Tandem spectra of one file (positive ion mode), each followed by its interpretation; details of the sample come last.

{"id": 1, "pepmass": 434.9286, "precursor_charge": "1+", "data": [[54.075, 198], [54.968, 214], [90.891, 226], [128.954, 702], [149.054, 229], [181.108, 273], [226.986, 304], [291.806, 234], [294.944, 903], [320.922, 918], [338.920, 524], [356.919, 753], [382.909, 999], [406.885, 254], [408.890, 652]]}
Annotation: Reads as inorganic or metal-containing ion. RT = 23.6 min Energy setting: 35.

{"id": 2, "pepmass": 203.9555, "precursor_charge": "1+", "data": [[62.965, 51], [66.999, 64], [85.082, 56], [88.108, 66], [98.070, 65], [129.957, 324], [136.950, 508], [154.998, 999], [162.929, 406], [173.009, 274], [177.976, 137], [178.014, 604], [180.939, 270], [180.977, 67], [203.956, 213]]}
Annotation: Reads as inorganic or metal-containing ion. This scan alone may not settle the call. RT = 23.8 min Energy setting: 35.

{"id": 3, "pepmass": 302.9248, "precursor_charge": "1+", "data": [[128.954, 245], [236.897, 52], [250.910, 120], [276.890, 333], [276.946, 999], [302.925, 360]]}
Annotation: Reads as inorganic or metal-containing ion. RT = 23.8 min Energy setting: 35.

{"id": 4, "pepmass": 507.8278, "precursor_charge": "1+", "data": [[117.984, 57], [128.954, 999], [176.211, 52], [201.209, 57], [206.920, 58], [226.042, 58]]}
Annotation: Reads as inorganic or metal-containing ion. RT = 23.8 min Energy setting: 35.

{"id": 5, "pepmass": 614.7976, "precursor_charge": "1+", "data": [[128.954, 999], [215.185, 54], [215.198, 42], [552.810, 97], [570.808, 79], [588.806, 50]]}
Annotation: Reads as inorganic or metal-containing ion. The spectrum may be mixed. RT = 23.9 min Energy setting: 35.

{"id": 6, "pepmass": 152.0471, "precursor_charge": "1+", "data": [[58.066, 156, "C3H8N+ loss of C3H3KO"], [59.074, 195], [97.087, 8], [110.072, 12], [152.047, 999, "C6H11KNO+ (precursor)"]]}
Annotation: C6H11KNO+; most likely C6H11NO as [M+K]+. No structure assigned. This ion alone may not settle the call. RT = 24.0 min Energy setting: 35.

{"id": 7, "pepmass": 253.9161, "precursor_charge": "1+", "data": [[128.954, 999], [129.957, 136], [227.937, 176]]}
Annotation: Reads as inorganic or metal-containing ion. RT = 24.1 min Energy setting: 35.

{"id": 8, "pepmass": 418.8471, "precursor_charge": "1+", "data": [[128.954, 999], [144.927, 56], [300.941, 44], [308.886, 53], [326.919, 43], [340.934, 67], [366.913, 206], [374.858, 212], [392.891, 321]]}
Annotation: Reads as inorganic or metal-containing ion. RT = 24.1 min Energy setting: 35.

{"id": 9, "pepmass": 103.0869, "precursor_charge": "1+", "data": [[55.037, 58], [59.061, 999, "C2H7N2+ loss of C2H4O"], [60.045, 195, "C2H6NO+ loss of C2H5N"], [62.061, 70, "C2H8NO+ loss of C2H3N"], [62.982, 712], [80.035, 324], [85.076, 139, "C4H9N2+ loss of H2O"], [100.025, 100], [103.087, 115, "C4H11N2O+ (precursor)"]]}
Annotation: C4H11N2O+; most likely C4H10N2O as [M+H]+. No structure assigned. This scan alone may not settle the call. RT = 24.2 min Energy setting: 35.
Candidates for C4H10N2O [M+H]+, with the chance of each: 2,5-dimethyl-1,3,4-oxadiazolidine, CC1NNC(C)O1 (8%) | 3,5-dimethyl-1,2,4-oxadiazolidine, CC1NOC(C)N1 (3%) | something else (89%)

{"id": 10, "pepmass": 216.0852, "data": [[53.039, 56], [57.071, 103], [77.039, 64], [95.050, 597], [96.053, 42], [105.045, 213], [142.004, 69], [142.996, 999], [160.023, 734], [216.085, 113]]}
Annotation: Formula candidates: C8H11N5NaO+ (score 0.10, explains 74%). Precursor loses C4H8 to 160.023. By mass alone: 105.045 C6H5N2+, 95.050 C6H7O+, 77.039 C6H5+. RT = 24.3 min Energy setting: 35.

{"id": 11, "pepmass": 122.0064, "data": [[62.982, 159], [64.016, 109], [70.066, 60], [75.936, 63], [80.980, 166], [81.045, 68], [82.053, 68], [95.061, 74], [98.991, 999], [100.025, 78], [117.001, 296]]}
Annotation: Likely magnesium adduct ion: MgC2H5NO2Na+. RT = 24.3 min Energy setting: 35.

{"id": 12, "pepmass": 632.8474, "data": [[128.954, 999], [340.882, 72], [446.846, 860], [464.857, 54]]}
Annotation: Reads as inorganic or metal-containing ion. RT = 24.3 min Energy setting: 35.

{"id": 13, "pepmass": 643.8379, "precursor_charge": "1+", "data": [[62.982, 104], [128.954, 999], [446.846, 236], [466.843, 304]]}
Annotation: Reads as inorganic or metal-containing ion. RT = 24.5 min Energy setting: 35.

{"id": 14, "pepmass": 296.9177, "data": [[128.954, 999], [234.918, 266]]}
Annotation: Reads as inorganic or metal-containing ion. RT = 24.7 min Energy setting: 35.

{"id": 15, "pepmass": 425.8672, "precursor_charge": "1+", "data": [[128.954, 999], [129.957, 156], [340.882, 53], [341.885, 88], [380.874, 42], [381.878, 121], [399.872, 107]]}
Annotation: Reads as inorganic or metal-containing ion. RT = 24.8 min Energy setting: 35.

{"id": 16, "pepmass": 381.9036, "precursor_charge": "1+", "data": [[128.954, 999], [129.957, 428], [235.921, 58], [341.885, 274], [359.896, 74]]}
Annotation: Reads as inorganic or metal-containing ion. RT = 24.8 min Energy setting: 35.

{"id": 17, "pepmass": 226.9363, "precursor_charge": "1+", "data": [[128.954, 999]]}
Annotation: Reads as inorganic or metal-containing ion. This scan alone may not settle the call. RT = 24.8 min Energy setting: 35.

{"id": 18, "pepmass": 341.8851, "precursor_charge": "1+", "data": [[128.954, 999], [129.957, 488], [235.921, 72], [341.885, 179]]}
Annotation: Reads as inorganic or metal-containing ion. RT = 25.0 min Energy setting: 35.

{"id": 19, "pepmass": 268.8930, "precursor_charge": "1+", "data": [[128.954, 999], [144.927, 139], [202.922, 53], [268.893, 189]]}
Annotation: Reads as inorganic or metal-containing ion. RT = 25.0 min Energy setting: 35.

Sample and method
Instrument: Q Exactive
Preparation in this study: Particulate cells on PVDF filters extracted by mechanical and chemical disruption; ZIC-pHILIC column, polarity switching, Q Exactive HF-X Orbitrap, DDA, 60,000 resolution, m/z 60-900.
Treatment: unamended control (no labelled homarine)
Time: 0 hours
Method: HILIC positive mode DDA
Material: marine particulate matter on filter
Latitude and longitude as deposited: 48.15 N, 123.01 W
Setting: Puget Sound seawater, 8 m depth, summer
Data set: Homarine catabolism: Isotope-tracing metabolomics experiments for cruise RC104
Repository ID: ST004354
